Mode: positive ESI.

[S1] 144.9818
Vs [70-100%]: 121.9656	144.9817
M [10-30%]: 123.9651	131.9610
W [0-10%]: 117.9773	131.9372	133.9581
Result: Reads as inorganic or metal-containing ion. (p = 0.80). Retention time: 14.0 min.

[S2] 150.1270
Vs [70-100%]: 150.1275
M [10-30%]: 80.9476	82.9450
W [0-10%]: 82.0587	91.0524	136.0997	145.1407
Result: Ion formula C10H16N+; adduct and structure open. A better scan would help confirm this. Retention time: 13.8 min.

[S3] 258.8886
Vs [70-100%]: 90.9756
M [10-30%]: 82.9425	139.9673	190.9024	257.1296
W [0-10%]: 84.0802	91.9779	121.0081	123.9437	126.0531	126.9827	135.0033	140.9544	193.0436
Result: Likely salt cluster ion: CH5O4Cl2Na3K+. A better scan would help confirm this. (p = 0.94). Retention time: 13.8 min.

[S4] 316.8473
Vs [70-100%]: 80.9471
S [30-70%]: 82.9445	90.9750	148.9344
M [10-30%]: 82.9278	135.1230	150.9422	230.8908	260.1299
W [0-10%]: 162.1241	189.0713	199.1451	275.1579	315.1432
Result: Reads as inorganic or metal-containing ion. A better scan would help confirm this. (p = 0.76). Retention time: 13.7 min.

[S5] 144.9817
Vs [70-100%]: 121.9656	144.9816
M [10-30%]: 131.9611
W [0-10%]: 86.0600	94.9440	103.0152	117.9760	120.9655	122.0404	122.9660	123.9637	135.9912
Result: Reads as inorganic or metal-containing ion. (p = 0.80). Retention time: 12.9 min.

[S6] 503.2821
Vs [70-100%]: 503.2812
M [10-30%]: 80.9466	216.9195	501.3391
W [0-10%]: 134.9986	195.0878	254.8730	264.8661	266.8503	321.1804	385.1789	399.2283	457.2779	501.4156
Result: Losses from the precursor: CH2O2 to 457.2779. No confident formula. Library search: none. Retention time: 13.7 min.

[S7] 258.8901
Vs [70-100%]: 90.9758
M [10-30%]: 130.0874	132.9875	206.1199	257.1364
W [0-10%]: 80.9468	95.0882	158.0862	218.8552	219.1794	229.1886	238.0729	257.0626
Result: Reads as inorganic or metal-containing ion. A better scan would help confirm this. (p = 0.76). Retention time: 13.4 min.

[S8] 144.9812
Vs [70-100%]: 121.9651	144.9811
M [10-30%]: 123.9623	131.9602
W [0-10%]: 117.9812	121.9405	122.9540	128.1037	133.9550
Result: Reads as inorganic or metal-containing ion. (p = 0.80). Retention time: 13.4 min.

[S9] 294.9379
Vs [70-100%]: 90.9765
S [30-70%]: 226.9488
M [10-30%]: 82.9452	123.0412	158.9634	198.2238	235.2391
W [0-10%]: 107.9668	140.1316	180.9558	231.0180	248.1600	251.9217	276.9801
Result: Reads as inorganic or metal-containing ion. (p = 0.80). Retention time: 14.0 min.

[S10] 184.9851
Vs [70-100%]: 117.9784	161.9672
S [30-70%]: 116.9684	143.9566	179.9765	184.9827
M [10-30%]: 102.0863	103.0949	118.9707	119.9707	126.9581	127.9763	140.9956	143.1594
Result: Reads as inorganic or metal-containing ion. (p = 0.80). Retention time: 14.1 min.

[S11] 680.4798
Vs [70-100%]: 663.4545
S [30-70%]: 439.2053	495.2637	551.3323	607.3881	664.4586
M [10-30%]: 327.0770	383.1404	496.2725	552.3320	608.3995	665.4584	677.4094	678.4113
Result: Likely Tris(2,4-di-tert-butylphenyl)phosphate, CC(C)(C)c1ccc(OP(=O)(Oc2ccc(C(C)(C)C)cc2C(C)(C)C)Oc2ccc(C(C)(C)C)cc2C(C)(C)C)c(C(C)(C)C)c1 or a close isomer (C42H63O4P, [M+NH4]+). (p = 0.72). Retention time: 13.0 min.
Peak assignments: 663.4545 C42H64O4P+ (loss of NH3); 607.3881 C38H56O4P+ (loss of C4H11N); 551.3323 C34H48O4P+; 495.2637 C30H40O4P+; 439.2053 C26H32O4P+; 383.1404 C22H24O4P+; 327.0770 C18H16O4P+
Structure candidates for C42H63O4P [M+NH4]+, most likely first: 36% Tris(2,4-di-tert-butylphenyl)phosphate, CC(C)(C)c1ccc(OP(=O)(Oc2ccc(C(C)(C)C)cc2C(C)(C)C)Oc2ccc(C(C)(C)C)cc2C(C)(C)C)c(C(C)(C)C)c1; 64% something else

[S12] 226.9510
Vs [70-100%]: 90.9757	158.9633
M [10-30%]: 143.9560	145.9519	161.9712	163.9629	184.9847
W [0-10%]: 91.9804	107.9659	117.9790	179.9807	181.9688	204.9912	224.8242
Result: Reads as inorganic or metal-containing ion. (p = 0.80). Retention time: 14.1 min.

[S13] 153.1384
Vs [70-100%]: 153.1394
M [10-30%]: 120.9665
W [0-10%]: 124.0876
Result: Best ion formula, uncertain: C9H17N2+. A better scan would help confirm this. Retention time: 13.9 min.

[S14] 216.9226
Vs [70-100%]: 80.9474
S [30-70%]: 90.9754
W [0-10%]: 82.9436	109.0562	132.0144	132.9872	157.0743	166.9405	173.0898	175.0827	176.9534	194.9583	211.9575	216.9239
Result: Likely salt cluster ion: C2O2ClF3Na3+. (p = 0.97). Retention time: 14.3 min.

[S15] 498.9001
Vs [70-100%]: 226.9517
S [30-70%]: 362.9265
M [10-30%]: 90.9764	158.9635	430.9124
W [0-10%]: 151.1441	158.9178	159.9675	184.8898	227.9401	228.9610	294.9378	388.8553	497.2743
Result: Reads as inorganic or metal-containing ion. (p = 0.80). Retention time: 14.6 min.

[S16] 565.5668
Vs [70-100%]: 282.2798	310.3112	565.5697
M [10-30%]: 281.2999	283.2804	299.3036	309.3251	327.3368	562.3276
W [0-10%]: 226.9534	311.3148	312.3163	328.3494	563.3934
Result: Tentatively N-[2-(hexadecanoylamino)ethyl]octadecanamide, CCCCCCCCCCCCCCCCCC(=O)NCCNC(=O)CCCCCCCCCCCCCCC or a related isomer (C36H72N2O2, [M+H]+). A better scan would help confirm this. (p = 0.69). Retention time: 14.0 min.
Peak assignments: 565.5697 precursor; 327.3368 C20H43N2O+; 310.3112 C20H40NO+; 309.3251 C20H41N2+; 282.2798 C18H36NO+
Structure candidates for C36H72N2O2 [M+H]+, most likely first: 69% N-[2-(hexadecanoylamino)ethyl]octadecanamide, CCCCCCCCCCCCCCCCCC(=O)NCCNC(=O)CCCCCCCCCCCCCCC; 31% something else

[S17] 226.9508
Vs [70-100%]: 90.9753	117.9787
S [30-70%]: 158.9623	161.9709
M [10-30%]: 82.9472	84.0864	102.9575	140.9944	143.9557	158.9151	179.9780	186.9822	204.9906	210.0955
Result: Reads as inorganic or metal-containing ion. (p = 0.80). Retention time: 13.0 min.

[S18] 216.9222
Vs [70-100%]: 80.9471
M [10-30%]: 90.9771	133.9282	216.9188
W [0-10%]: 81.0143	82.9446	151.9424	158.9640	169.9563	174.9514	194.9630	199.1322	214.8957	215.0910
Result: Reads as inorganic or metal-containing ion. (p = 0.80). Retention time: 13.2 min.

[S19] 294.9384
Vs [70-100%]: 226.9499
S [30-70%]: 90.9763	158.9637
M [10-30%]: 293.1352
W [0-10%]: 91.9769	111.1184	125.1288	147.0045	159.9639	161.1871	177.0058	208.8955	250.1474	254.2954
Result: Reads as inorganic or metal-containing ion. (p = 0.80). Retention time: 14.5 min.

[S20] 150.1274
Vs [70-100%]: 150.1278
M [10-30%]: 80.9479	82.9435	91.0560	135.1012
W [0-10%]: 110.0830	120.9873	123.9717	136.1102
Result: Best ion formula, uncertain: C10H16N+. A better scan would help confirm this. Retention time: 14.3 min.

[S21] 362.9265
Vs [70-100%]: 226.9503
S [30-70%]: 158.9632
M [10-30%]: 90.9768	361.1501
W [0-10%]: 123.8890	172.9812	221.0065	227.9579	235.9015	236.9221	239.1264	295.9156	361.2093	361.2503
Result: Reads as inorganic or metal-containing ion. (p = 0.80). Retention time: 14.6 min.

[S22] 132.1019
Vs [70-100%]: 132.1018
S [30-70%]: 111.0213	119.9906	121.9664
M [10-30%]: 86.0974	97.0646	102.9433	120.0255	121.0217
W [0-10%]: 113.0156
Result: Likely formula C6H13NO2 ([M+H]+, ion C6H14NO2+). Some main peaks are unassigned, so the spectrum may be mixed. Retention time: 14.6 min.

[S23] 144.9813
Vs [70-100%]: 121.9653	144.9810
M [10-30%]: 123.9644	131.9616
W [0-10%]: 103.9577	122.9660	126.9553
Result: Reads as inorganic or metal-containing ion. (p = 0.80). Retention time: 14.5 min.

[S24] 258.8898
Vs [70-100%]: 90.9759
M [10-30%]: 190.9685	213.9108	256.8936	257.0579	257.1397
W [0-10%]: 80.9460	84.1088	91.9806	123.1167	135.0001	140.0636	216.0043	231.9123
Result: Likely salt cluster ion: CH5O4Cl2Na3K+. A better scan would help confirm this. (p = 0.94). Retention time: 14.2 min.

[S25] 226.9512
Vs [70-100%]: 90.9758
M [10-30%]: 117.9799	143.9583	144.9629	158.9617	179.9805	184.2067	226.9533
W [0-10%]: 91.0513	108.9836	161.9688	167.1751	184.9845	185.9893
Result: Reads as inorganic or metal-containing ion. A better scan would help confirm this. (p = 0.78). Retention time: 13.6 min.

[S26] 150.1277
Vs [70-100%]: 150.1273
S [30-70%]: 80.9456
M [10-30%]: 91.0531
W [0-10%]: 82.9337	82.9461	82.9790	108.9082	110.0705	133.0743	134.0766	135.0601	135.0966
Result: Best ion formula, uncertain: C10H16N+. Retention time: 13.2 min.

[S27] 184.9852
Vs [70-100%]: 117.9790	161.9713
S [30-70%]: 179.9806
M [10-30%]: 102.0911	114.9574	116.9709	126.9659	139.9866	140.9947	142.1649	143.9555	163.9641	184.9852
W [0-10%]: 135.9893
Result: Reads as inorganic or metal-containing ion. (p = 0.80). Retention time: 13.6 min.

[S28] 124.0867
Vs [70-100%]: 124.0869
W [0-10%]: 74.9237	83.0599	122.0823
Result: Ion formula C6H10N3+; adduct and structure open. A better scan would help confirm this. Retention time: 14.2 min.

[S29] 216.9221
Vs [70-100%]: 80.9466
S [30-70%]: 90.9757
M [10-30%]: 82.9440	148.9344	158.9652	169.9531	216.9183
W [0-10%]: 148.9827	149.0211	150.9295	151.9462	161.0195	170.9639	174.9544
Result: Likely salt cluster ion: C2H2O4ClNa4+. (p = 0.97). Retention time: 13.7 min.

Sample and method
Source: Mus musculus
Acquired on: Bruker impact HD (Q-TOF)
Time: embryonic day 17.5
Data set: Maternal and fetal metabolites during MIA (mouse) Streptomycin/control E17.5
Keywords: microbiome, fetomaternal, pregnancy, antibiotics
